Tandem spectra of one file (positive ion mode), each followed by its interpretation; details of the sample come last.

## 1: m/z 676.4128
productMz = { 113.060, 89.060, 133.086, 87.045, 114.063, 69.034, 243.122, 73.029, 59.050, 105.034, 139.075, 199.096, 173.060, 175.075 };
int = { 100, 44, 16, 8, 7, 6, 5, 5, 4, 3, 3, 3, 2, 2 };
ann = ["C6H9O2+", "C4H9O2+", "", "C4H7O2+", "", "C4H5O+", "C12H19O5+", "C3H5O2+", "C3H7O+", "", "", "", "", ""]
Result: Likely formula C30H58O15 ([M+NH4]+, ion C30H62NO15+). (p = 0.71). tR 324 s.
Possible structures for C30H58O15 [M+NH4]+ (probability): C=C(C)C(=O)OCCOCCOCCOCCOCCOCCOCCOCCOCCOCCOCCOCCOCCO, p=0.60; not listed, p=0.40

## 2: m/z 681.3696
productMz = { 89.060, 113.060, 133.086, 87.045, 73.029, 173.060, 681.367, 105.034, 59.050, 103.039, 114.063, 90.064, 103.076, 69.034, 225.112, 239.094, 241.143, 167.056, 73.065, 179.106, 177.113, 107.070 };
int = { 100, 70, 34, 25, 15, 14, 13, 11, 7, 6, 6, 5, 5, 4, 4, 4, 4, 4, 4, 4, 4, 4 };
ann = ["C4H9O2+", "C6H9O2+", "", "C4H7O2+", "C3H5O2+", "", "C30H58NaO15+ precursor", "C7H5O+", "C3H7O+", "C4H7O3+", "", "", "C5H11O2+", "C4H5O+", "", "C12H15O5+", "", "", "", "", "", ""]
Result: Tentatively C=C(C)C(=O)OCCOCCOCCOCCOCCOCCOCCOCCOCCOCCOCCOCCOCCO (C30H58O15, [M+Na]+). This ion alone may not settle the call. (p = 0.56). tR 322 s.

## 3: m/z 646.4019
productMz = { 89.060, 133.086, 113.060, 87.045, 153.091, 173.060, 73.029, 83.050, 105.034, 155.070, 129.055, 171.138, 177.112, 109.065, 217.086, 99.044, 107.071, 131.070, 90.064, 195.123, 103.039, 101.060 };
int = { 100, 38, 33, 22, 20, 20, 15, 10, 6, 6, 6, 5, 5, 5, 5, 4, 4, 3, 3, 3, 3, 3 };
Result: Small ions: 89.060 C4H9O2+, 87.045 C4H7O2+, 73.029 C3H5O2+. Often a marker: 89.060 (polyethylene glycol unit); isomers are possible. tR 316 s.

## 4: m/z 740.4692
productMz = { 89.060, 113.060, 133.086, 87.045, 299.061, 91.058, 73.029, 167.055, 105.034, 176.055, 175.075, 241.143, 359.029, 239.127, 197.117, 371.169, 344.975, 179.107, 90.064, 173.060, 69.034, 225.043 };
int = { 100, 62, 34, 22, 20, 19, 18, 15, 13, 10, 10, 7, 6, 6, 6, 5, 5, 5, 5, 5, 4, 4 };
ann = ["C4H9O2+", "C6H9O2+", "", "C4H7O2+", "", "", "C3H5O2+", "C5H11O6+", "C7H5O+", "C6H10NO5+", "C11H11O2+", "C13H21O4+", "", "C13H19O4+", "C11H17O3+", "", "", "C11H15O2+", "", "", "C4H5O+", ""]
Result: Tentatively HO-PEG16-OH, OCCOCCOCCOCCOCCOCCOCCOCCOCCOCCOCCOCCOCCOCCOCCOCCO (C32H66O17, [M+NH4]+). A better scan would help confirm this. (p = 0.54). tR 323 s.
Possible structures for C32H66O17 [M+NH4]+ (probability): HO-PEG16-OH, OCCOCCOCCOCCOCCOCCOCCOCCOCCOCCOCCOCCOCCOCCOCCOCCO, p=0.54; not listed, p=0.46

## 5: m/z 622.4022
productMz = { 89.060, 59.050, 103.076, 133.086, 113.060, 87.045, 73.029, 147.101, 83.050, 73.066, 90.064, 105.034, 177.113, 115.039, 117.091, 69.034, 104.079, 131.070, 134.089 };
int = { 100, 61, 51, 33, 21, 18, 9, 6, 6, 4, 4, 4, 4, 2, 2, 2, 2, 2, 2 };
ann = ["C4H9O2+", "C3H7O+", "C5H11O2+", "", "C6H9O2+", "C4H7O2+", "C3H5O2+", "C7H15O3+", "C5H7O+", "C4H9O+", "", "", "", "", "", "", "", "", ""]
Result: Tentatively COCCOCCOCCOCCOCCOCCOCCOCCOCCOCCOCCOCCOCCO (C27H56O14, [M+NH4]+). (p = 0.64). tR 318 s.
Possible structures for C27H56O14 [M+NH4]+ (probability): COCCOCCOCCOCCOCCOCCOCCOCCOCCOCCOCCOCCOCCO, p=0.64; not listed, p=0.36

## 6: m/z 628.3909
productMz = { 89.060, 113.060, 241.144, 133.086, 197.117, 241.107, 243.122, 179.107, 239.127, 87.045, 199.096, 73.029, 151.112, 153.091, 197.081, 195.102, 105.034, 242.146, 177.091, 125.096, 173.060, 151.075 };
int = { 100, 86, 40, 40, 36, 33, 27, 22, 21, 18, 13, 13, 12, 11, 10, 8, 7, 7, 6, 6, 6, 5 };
ann = ["C4H9O2+", "C6H9O2+", "C13H21O4+", "", "C11H17O3+", "C12H17O5+", "C12H19O5+", "C11H15O2+", "C13H19O4+", "C4H7O2+", "C10H15O4+", "C3H5O2+", "C10H15O+", "C9H13O2+", "C10H13O4+", "C11H15O3+", "C7H5O+", "", "C11H13O2+", "C8H13O+", "", "C9H11O2+"]
Result: Ion formula probably C29H58NO13+. (p = 0.59). tR 317 s.

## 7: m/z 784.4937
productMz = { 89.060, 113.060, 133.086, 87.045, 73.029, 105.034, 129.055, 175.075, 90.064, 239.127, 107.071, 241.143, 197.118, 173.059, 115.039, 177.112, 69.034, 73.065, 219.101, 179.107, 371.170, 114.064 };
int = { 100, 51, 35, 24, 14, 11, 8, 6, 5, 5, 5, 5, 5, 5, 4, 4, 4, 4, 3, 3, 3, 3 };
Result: Small ions: 107.071 C4H11O3+, 89.060 C4H9O2+, 87.045 C4H7O2+, 73.029 C3H5O2+. Often a marker: 89.060 (polyethylene glycol unit); isomers are possible. tR 323 s.

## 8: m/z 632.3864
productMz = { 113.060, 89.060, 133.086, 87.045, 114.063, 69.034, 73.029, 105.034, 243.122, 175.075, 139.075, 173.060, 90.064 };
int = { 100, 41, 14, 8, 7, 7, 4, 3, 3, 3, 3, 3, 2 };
ann = ["C6H9O2+", "C4H9O2+", "", "C4H7O2+", "", "C4H5O+", "", "", "", "", "", "", ""]
Result: Likely formula C28H54O14 ([M+NH4]+, ion C28H58NO14+). (p = 0.80). tR 319 s.
Possible structures for C28H54O14 [M+NH4]+ (probability): C=C(C)C(=O)OCCOCCOCCOCCOCCOCCOCCOCCOCCOCCOCCOCCO, p=0.59; not listed, p=0.41

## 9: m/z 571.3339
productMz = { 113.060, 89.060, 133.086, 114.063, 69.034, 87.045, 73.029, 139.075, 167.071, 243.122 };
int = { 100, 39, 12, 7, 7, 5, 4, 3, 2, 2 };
ann = ["C6H9O2+", "C4H9O2+", "", "", "C4H5O+", "C4H7O2+", "C3H5O2+", "", "", ""]
Result: Ion formula probably C26H51O13+. (p = 0.61). tR 325 s.
Possible structures for C26H50O13 [M+H]+ (probability): C=C(C)C(=O)OCCOCCOCCOCCOCCOCCOCCOCCOCCOCCOCCO, p=0.40; not listed, p=0.60

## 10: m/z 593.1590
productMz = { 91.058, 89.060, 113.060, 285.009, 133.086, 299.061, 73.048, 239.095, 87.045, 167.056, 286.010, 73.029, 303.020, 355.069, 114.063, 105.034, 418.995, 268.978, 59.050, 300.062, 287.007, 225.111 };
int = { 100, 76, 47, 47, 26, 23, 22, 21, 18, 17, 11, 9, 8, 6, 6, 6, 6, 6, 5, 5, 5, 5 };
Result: Small ions: 89.060 C4H9O2+, 87.045 C4H7O2+, 73.029 C3H5O2+, 59.050 C3H7O+. Often a marker: 89.060 (polyethylene glycol unit); isomers are possible. tR 317 s.

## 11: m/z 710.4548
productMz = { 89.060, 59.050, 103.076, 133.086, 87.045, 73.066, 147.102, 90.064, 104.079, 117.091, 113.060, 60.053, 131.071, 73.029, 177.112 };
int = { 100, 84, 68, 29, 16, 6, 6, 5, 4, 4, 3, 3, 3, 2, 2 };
ann = ["C4H9O2+", "C3H7O+", "C5H11O2+", "", "C4H7O2+", "C4H9O+", "C7H15O3+", "", "", "", "", "", "", "", ""]
Result: Tentatively COCCOCCOCCOCCOCCOCCOCCOCCOCCOCCOCCOCCOCCOCCOCCO (C31H64O16, [M+NH4]+). Class: Organooxygen compounds. (p = 0.53). tR 325 s.
Possible structures for C31H64O16 [M+NH4]+ (probability): COCCOCCOCCOCCOCCOCCOCCOCCOCCOCCOCCOCCOCCOCCOCCO, p=0.53; not listed, p=0.47

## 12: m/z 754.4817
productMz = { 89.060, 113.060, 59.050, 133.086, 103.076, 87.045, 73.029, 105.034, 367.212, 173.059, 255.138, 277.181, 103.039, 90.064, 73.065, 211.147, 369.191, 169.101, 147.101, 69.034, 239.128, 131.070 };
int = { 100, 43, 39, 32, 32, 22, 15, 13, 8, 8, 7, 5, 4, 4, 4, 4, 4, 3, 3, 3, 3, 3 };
ann = ["C4H9O2+", "C6H9O2+", "C3H7O+", "", "C5H11O2+", "C4H7O2+", "C3H5O2+", "C7H5O+", "C20H31O6+", "", "C17H19O2+", "C17H25O3+", "C4H7O3+", "", "C4H9O+", "C16H19+", "", "", "", "", "", ""]
Result: Tentatively COCCOCCOCCOCCOCCOCCOCCOCCOCCOCCOCCOCCOCCOCCOCCOCCO or a related isomer (C33H68O17, [M+NH4]+). (p = 0.50). tR 320 s.
Possible structures for C33H68O17 [M+NH4]+ (probability): COCCOCCOCCOCCOCCOCCOCCOCCOCCOCCOCCOCCOCCOCCOCCOCCO, p=0.16; not listed, p=0.84

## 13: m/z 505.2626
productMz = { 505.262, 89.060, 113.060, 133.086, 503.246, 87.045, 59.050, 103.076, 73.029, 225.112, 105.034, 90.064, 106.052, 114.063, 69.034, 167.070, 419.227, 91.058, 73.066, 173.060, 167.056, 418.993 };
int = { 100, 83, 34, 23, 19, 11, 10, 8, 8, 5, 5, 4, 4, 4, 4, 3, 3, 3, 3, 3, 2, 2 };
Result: Candidate ion formulas, none certain: C24H41O11+, score 0.31; C28H41O6S+, score 0.12. Small ions: 89.060 C4H9O2+, 87.045 C4H7O2+, 73.029 C3H5O2+, 59.050 C3H7O+. Often a marker: 89.060 (polyethylene glycol unit); isomers are possible. tR 319 s.

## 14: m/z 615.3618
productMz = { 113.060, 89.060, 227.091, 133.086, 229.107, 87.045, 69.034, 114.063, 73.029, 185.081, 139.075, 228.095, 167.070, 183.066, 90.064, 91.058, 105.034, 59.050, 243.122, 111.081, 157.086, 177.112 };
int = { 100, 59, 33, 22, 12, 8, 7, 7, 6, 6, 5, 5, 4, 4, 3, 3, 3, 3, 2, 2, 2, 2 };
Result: Small ions: 89.060 C4H9O2+, 87.045 C4H7O2+, 73.029 C3H5O2+. Often a marker: 89.060 (polyethylene glycol unit); isomers are possible. tR 324 s.

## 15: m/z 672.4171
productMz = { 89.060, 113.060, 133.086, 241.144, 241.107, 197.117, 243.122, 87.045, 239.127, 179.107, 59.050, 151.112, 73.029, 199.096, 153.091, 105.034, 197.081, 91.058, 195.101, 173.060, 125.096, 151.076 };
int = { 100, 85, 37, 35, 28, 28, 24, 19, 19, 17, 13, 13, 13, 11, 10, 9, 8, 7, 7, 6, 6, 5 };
ann = ["C4H9O2+", "C6H9O2+", "", "C13H21O4+", "C12H17O5+", "C11H17O3+", "C12H19O5+", "C4H7O2+", "C13H19O4+", "C11H15O2+", "C3H7O+", "C10H15O+", "C3H5O2+", "C10H15O4+", "C9H13O2+", "C7H5O+", "C10H13O4+", "", "C11H15O3+", "", "C8H13O+", "C9H11O2+"]
Result: Ion formula probably C31H62NO14+. (p = 0.61). tR 324 s.

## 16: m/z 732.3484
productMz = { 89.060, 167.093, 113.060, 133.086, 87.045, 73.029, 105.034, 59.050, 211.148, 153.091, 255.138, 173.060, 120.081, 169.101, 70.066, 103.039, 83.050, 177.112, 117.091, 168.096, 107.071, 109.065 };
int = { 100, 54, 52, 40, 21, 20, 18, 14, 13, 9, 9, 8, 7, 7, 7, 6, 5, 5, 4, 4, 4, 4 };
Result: Small ions: 103.039 C4H7O3+, 89.060 C4H9O2+, 87.045 C4H7O2+, 73.029 C3H5O2+, 70.066 C4H8N+, 59.050 C3H7O+. Often a marker: 89.060 (polyethylene glycol unit); isomers are possible. tR 322 s.

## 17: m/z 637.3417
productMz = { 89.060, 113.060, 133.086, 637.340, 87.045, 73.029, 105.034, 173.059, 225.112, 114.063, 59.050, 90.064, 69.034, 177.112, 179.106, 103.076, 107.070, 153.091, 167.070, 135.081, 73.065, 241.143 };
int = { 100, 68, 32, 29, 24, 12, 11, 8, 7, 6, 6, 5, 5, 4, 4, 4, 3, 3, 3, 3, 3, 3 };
ann = ["C4H9O2+", "C6H9O2+", "", "C28H54NaO14+ precursor", "C4H7O2+", "C3H5O2+", "C7H5O+", "", "", "", "C3H7O+", "", "C4H5O+", "C8H17O4+", "", "", "", "", "", "", "", ""]
Result: Ion formula probably C28H54NaO14+. This ion alone may not settle the call. (p = 0.63). tR 325 s.

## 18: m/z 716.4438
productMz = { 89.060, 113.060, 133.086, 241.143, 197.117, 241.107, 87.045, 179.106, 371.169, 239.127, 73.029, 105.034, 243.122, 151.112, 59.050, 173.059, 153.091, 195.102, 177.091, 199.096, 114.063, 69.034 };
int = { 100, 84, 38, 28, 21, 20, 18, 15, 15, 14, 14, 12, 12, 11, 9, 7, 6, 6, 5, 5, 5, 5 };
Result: Candidate ion formulas, none certain: C33H66NO15+, score 0.12. Small ions: 89.060 C4H9O2+, 87.045 C4H7O2+, 73.029 C3H5O2+, 59.050 C3H7O+. Often a marker: 89.060 (polyethylene glycol unit); isomers are possible. tR 318 s.

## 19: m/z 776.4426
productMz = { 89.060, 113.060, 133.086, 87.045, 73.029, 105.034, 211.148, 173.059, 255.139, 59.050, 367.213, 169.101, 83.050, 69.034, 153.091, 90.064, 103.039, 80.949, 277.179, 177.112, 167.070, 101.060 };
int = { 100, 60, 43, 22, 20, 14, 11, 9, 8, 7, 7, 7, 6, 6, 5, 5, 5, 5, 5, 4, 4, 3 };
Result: Small ions: 89.060 C4H9O2+, 87.045 C4H7O2+, 73.029 C3H5O2+, 59.050 C3H7O+. Often a marker: 89.060 (polyethylene glycol unit); isomers are possible. tR 323 s.

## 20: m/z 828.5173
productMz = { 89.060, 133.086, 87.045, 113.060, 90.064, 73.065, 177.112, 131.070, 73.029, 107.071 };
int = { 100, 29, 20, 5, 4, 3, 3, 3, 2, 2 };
ann = ["C4H9O2+ (piece *CCOCCO)", "", "C4H7O2+", "C6H9O2+", "", "", "", "", "", ""]
Result: [M+NH4]+ of C36H74O19, probably OCCOCCOCCOCCOCCOCCOCCOCCOCCOCCOCCOCCOCCOCCOCCOCCOCCOCCO. Class: Organooxygen compounds. (p = 0.70). tR 321 s.
Possible structures for C36H74O19 [M+NH4]+ (probability): OCCOCCOCCOCCOCCOCCOCCOCCOCCOCCOCCOCCOCCOCCOCCOCCOCCOCCO, p=0.70; not listed, p=0.30

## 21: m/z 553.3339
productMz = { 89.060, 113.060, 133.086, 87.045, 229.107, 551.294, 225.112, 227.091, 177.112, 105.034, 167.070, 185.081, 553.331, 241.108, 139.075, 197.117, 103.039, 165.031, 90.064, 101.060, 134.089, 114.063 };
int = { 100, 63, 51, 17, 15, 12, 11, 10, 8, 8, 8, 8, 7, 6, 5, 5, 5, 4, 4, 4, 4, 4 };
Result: Candidate ion formulas, none certain: C30H49O9+, score 0.13. Small ions: 89.060 C4H9O2+, 87.045 C4H7O2+. Often a marker: 89.060 (polyethylene glycol unit); isomers are possible. tR 320 s.

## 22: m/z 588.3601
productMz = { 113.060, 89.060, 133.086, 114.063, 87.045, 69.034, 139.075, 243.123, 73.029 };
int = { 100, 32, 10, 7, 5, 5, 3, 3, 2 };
ann = ["C6H9O2+", "C4H9O2+", "", "", "C4H7O2+", "C4H5O+", "", "", ""]
Result: Likely formula C26H50O13 ([M+NH4]+, ion C26H54NO13+). (p = 0.81). tR 320 s.
Possible structures for C26H50O13 [M+NH4]+ (probability): C=C(C)C(=O)OCCOCCOCCOCCOCCOCCOCCOCCOCCOCCOCCO, p=0.60; not listed, p=0.40

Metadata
Organism or sample type: Theonella swinhoei
Mass spectrometer: Q Exactive
Strain: yellow chemotype
Title: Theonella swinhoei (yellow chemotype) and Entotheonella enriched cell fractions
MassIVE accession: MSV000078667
